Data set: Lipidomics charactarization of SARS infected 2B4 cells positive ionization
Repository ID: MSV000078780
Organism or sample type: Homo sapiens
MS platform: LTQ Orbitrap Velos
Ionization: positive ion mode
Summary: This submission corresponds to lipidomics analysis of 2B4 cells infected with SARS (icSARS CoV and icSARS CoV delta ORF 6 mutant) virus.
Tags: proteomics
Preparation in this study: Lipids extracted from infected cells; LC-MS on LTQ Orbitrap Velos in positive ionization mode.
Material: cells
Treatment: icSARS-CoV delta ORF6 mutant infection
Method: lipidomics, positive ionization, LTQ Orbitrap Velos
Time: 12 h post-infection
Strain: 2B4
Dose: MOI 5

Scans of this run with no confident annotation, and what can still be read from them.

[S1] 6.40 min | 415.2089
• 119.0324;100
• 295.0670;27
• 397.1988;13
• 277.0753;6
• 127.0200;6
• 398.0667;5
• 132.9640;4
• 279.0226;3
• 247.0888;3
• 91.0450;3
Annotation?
Best ion formula, uncertain: C24H31O6+.
Peaks:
- 397.1988: C24H29O5+ (loss of H2O)
- 119.0324: C4H7O4+

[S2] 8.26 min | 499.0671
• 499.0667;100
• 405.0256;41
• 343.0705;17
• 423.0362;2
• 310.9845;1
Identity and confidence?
Tentative formulas, best first: C14H20N4O14P+ 0.24.

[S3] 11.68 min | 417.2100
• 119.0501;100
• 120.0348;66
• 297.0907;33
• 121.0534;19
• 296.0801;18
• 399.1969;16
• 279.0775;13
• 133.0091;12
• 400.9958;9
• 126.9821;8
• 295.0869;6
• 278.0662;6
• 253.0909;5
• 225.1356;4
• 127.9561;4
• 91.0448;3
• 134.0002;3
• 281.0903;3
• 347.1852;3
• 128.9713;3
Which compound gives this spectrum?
Tentative formulas, best first: C22H30FN4OS+ 0.14.

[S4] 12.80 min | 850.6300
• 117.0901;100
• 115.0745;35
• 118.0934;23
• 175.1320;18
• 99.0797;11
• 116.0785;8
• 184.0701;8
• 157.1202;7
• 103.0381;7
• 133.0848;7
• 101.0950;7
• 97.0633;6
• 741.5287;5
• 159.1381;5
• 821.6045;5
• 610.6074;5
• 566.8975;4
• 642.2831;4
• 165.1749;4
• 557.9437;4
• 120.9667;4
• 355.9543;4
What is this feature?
Fragments with one fitting formula: 133.0848 C6H13O3+, 117.0901 C6H13O2+, 115.0745 C6H11O2+, 103.0381 C4H7O3+, 99.0797 C6H11O+.

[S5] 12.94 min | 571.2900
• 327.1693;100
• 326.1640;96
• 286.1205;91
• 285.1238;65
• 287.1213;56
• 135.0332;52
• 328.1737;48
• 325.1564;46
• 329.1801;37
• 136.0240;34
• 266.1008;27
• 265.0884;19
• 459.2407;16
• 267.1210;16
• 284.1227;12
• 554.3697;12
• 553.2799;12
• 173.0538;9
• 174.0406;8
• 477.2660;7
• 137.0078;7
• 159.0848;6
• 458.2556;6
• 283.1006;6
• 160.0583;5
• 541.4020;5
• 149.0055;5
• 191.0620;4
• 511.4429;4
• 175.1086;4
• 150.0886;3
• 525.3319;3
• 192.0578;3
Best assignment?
Neutral losses: H2O to 553.2799. Fragments with one fitting formula: 173.0538 C6H9N2O4+.

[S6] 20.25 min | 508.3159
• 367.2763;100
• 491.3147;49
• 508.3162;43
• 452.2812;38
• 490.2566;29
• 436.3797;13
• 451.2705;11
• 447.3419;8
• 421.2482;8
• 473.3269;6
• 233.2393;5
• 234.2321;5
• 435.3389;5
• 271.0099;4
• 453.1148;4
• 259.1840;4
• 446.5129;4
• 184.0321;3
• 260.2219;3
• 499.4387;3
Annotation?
Tentative formulas, best first: C27H46N3O4S+ 0.12.

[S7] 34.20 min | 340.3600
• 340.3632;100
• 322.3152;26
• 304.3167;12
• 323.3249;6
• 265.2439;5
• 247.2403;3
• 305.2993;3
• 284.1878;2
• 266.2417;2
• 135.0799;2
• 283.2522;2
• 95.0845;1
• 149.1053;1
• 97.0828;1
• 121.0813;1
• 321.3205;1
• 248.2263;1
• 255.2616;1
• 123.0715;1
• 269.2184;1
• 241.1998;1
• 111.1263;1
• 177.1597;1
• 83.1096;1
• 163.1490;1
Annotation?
Fragments with one fitting formula: 135.0799 C9H11O+, 95.0845 C7H11+.

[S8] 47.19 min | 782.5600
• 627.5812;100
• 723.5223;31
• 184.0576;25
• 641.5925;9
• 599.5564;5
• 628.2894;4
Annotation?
Best ion formula, uncertain: C42H82NNaO8P+.
Peaks:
- 723.5223: C40H77NaO7P+ (loss of C2H5NO)
- 641.5925: C40H82O3P+ (loss of C2NNaO5)
- 627.5812: C39H80O3P+ (loss of C3H2NNaO5)
- 599.5564: C37H75O5+ (loss of C5H7NNaO3P)
- 184.0576: C6H11NNaO4+
